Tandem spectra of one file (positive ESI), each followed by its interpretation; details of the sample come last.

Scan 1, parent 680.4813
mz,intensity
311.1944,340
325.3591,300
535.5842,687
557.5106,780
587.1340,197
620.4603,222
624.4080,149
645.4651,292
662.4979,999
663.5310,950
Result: Best ion formula, uncertain: C42H67NO4P+. Another ion of the same compound would help confirm this. Retention time: 1271 s.

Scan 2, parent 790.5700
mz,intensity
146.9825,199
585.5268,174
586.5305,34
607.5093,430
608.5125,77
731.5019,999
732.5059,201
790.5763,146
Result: Likely formula C44H82NO7P ([M+Na]+, ion C44H82NNaO7P+). Class: Glycerophospholipids. Retention time: 1195 s.
Assigned peaks: m/z 790.5763 C44H82NNaO7P+ precursor; m/z 731.5019 C41H73NaO7P+; m/z 585.5268 C39H69O3+; m/z 146.9825 C2H5NaO4P+

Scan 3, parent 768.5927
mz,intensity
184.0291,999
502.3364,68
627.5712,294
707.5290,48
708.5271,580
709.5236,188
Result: Best ion formula, uncertain: C44H83NO7P+. Retention time: 1211 s.
Assigned peaks: m/z 627.5712 C42H75O3+; m/z 184.0291 C8H9O3P+•

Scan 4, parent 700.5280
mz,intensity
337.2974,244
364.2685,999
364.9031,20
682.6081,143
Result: Composition C39H75NO7P+; not identified further. A better scan would help confirm this. Retention time: 1231 s.

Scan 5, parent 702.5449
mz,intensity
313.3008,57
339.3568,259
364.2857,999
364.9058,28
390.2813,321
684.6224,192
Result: Best ion formula, uncertain: C39H77NO7P+. Class: Glycerophospholipids. A better scan would help confirm this. Retention time: 1304 s.
Assigned peaks: m/z 364.2857 C22H38NO3+

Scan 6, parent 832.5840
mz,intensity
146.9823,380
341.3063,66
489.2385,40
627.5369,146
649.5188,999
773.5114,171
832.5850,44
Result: Tentatively the lipid PC 38:4 (C46H84NO8P, [M+Na]+). Retention time: 1237 s.
Assigned peaks: m/z 832.5850 C46H84NNaO8P+ precursor; m/z 773.5114 C43H75NaO8P+; m/z 341.3063 C21H41O3+; m/z 146.9823 C2H5NaO4P+

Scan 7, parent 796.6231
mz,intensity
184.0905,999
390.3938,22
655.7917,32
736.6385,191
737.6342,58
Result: Best ion formula, uncertain: C46H87NO7P+. Some main peaks are unassigned, so the spectrum may be mixed. Retention time: 1310 s.

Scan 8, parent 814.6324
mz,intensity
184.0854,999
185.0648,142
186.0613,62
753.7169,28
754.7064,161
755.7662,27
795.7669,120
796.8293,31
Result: Best ion formula, uncertain: C46H89NO8P+. A better scan would help confirm this. Retention time: 1325 s.

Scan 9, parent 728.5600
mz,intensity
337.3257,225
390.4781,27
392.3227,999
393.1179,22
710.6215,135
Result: Composition C41H79NO7P+; not identified further. Class: Glycerophospholipids. A better scan would help confirm this. Retention time: 1323 s.

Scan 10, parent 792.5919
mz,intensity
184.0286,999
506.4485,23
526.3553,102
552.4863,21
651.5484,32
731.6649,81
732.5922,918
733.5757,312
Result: Best ion formula, uncertain: C46H83NO7P+. Retention time: 1193 s.

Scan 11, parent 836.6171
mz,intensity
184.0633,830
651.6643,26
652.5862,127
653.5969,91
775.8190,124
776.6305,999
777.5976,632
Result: Best ion formula, uncertain: C48H87NO8P+. A better scan would help confirm this. Retention time: 1285 s.

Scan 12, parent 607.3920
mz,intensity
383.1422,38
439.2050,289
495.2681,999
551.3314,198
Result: Likely formula C38H55O4P ([M+H]+, ion C38H56O4P+). Class: Organic phosphoric acids and derivatives. Retention time: 1268 s.
Assigned peaks: m/z 551.3314 C34H48O4P+; m/z 495.2681 C30H40O4P+; m/z 439.2050 C26H32O4P+
Ranked candidates for C38H55O4P [M+H]+: CC(C)(C)c1ccc(OP(=O)(Oc2ccc(C(C)(C)C)cc2C(C)(C)C)Oc2ccc(C(C)(C)C)cc2C(C)(C)C)cc1 (in silico) (16%); (2-tert-butylphenyl) bis(2,4-ditert-butylphenyl) phosphate, CC(C)(C)c1ccc(OP(=O)(Oc2ccccc2C(C)(C)C)Oc2ccc(C(C)(C)C)cc2C(C)(C)C)c(C(C)(C)C)c1 (4%); not listed (80%)

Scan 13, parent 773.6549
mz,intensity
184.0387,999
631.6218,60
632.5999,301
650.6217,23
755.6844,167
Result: Best ion formula, uncertain: C44H90N2O6P+. A better scan would help confirm this. Retention time: 1345 s.

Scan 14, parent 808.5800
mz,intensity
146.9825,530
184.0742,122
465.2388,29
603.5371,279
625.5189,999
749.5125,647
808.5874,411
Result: Best ion formula, uncertain: C44H84NNaO8P+. Class: Glycerophospholipids. Retention time: 1266 s.
Assigned peaks: m/z 808.5874 C44H84NNaO8P+ precursor; m/z 749.5125 C41H75NaO8P+; m/z 603.5371 C39H71O4+; m/z 146.9825 C2H5NaO4P+

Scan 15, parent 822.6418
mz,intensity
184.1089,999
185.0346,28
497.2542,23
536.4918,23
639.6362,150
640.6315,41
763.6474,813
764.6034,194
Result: Best ion formula, uncertain: C48H89NO7P+. A better scan would help confirm this. Retention time: 1299 s.

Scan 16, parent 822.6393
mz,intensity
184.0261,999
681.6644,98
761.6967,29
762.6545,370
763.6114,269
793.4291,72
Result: Best ion formula, uncertain: C48H89NO7P+. A better scan would help confirm this. Some main peaks are unassigned, so the spectrum may be mixed. Retention time: 1336 s.

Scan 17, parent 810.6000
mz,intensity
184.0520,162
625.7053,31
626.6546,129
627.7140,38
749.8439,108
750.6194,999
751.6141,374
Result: Likely formula C46H84NO8P ([M+H]+, ion C46H85NO8P+). Retention time: 1253 s.

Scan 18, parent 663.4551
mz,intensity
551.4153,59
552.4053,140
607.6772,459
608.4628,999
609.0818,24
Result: Composition C42H64O4P+; not identified further. A better scan would help confirm this. Some main peaks are unassigned, so the spectrum may be mixed. Retention time: 1266 s.

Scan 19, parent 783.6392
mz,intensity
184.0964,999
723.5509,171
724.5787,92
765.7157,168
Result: Likely the lipid SM 40:3;O2 (C45H87N2O6P, [M+H]+). A better scan would help confirm this. Retention time: 1241 s.
Assigned peaks: m/z 184.0964 C9H14NO3+

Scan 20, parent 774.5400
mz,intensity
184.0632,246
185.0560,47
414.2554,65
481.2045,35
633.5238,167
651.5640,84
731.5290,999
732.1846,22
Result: Best ion formula, uncertain: C43H78NNaO7P+. A better scan would help confirm this. Retention time: 1311 s.

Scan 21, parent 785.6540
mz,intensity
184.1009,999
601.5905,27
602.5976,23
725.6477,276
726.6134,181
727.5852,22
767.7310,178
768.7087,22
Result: Likely the lipid SM 40:2;O2 (C45H89N2O6P, [M+H]+). Retention time: 1315 s.

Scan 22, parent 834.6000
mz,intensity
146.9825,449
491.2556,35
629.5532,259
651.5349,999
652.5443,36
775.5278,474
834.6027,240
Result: Best ion formula, uncertain: C46H86NNaO8P+. Class: Glycerophospholipids. Retention time: 1278 s.
Assigned peaks: m/z 834.6027 C46H86NNaO8P+ precursor; m/z 775.5278 C43H77NaO8P+; m/z 629.5532 C41H73O4+; m/z 146.9825 C2H5NaO4P+

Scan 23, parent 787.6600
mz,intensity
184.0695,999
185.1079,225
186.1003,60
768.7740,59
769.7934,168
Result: Best ion formula, uncertain: C45H90N2O6P+. What was isolated is the M+2 isotope of that ion. Retention time: 1317 s.

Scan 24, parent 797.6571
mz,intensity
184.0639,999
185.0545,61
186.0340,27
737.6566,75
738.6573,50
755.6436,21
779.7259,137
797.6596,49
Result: Tentatively the lipid SM 41:3;O2 (C46H89N2O6P, [M+H]+). A better scan would help confirm this. Retention time: 1291 s.
Assigned peaks: m/z 797.6596 C46H90N2O6P+ precursor; m/z 738.6573 C45H89NO4P+; m/z 184.0639 C11H8N2O+•

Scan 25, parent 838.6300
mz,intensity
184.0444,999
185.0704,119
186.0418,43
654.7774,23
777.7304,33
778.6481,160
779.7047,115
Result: Tentatively the lipid PC 40:4 (C48H88NO8P, [M+H]+). A better scan would help confirm this. Retention time: 1282 s.

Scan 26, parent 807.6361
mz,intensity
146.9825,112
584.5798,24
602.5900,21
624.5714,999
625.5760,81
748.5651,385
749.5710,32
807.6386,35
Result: Tentatively the lipid SM 40:2;O2 (C45H89N2O6P, [M+Na]+). Retention time: 1333 s.
Assigned peaks: m/z 807.6386 C45H89N2NaO6P+ precursor; m/z 748.5651 C42H80NNaO6P+; m/z 146.9825 C2H5NaO4P+

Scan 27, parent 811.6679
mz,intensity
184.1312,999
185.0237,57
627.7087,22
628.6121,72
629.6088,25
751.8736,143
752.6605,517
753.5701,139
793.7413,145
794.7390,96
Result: Best ion formula, uncertain: C47H92N2O6P+. A better scan would help confirm this. Some main peaks are unassigned, so the spectrum may be mixed. Retention time: 1325 s.

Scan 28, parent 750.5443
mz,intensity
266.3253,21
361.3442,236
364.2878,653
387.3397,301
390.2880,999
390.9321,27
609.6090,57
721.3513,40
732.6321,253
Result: Best ion formula, uncertain: C43H77NO7P+. A better scan would help confirm this. Retention time: 1216 s.

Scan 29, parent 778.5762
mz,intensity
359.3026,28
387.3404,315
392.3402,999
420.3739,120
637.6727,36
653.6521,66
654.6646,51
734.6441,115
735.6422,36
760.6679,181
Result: Best ion formula, uncertain: C45H81NO7P+. A better scan would help confirm this. Retention time: 1345 s.

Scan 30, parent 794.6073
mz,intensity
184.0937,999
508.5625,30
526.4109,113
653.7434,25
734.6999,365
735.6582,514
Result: Best ion formula, uncertain: C46H85NO7P+. A better scan would help confirm this. Retention time: 1294 s.

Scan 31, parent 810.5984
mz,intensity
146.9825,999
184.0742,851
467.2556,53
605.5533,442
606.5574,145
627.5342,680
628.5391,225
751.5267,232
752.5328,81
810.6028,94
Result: Composition C44H86NNaO8P+; not identified further. A better scan would help confirm this. Retention time: 1317 s.
Assigned peaks: m/z 810.6028 C44H86NNaO8P+ precursor; m/z 751.5267 C41H77NaO8P+; m/z 605.5533 C39H73O4+; m/z 467.2556 C23H41NaO6P+; m/z 146.9825 C2H5NaO4P+

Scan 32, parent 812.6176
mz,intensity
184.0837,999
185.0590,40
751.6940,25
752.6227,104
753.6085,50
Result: Best ion formula, uncertain: C46H87NO8P+. A better scan would help confirm this. Some main peaks are unassigned, so the spectrum may be mixed. Retention time: 1263 s.

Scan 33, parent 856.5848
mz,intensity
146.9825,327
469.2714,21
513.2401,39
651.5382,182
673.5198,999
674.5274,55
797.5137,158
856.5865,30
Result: Tentatively the lipid PC 40:6 (C48H84NO8P, [M+Na]+). Retention time: 1212 s.
Assigned peaks: m/z 856.5865 C48H84NNaO8P+ precursor; m/z 797.5137 C45H75NaO8P+; m/z 651.5382 C43H71O4+; m/z 146.9825 C2H5NaO4P+

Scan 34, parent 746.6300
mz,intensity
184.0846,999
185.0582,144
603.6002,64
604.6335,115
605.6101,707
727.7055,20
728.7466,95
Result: Best ion formula, uncertain: C42H86N2O6P+. What was isolated is the M+1 isotope of that ion. Retention time: 1275 s.

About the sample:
MS platform: LTQ Velos ETD
Sample: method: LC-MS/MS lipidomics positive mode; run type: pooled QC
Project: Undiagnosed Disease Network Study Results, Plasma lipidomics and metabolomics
